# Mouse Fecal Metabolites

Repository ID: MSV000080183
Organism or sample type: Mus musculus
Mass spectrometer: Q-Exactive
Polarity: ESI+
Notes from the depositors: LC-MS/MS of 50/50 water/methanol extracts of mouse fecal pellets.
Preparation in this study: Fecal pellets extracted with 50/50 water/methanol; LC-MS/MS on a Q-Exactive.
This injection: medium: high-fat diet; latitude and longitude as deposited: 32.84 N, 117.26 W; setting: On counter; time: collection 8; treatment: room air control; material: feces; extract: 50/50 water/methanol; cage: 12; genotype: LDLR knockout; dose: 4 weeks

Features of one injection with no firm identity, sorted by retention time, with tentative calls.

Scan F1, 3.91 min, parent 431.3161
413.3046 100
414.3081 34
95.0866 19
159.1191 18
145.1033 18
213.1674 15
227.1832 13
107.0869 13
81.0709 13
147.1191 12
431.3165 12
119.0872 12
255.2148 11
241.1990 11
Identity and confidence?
Best ion formula, uncertain: C27H43O4+. This scan alone may not settle the call. Some main peaks are unassigned, so the spectrum may be mixed.

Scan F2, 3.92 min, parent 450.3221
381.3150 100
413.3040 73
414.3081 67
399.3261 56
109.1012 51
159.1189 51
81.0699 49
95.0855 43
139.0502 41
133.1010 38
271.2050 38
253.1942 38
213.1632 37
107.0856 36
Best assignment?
Best ion formula, uncertain: C26H44NO5+. Some main peaks are unassigned, so the spectrum may be mixed.

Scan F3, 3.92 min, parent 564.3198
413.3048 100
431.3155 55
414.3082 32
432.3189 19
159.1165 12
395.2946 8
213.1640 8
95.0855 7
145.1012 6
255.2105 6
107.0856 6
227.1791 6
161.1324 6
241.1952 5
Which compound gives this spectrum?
Ion C27H50NO9S+, likely [M+NH4]+ of C27H46O9S; structure open.
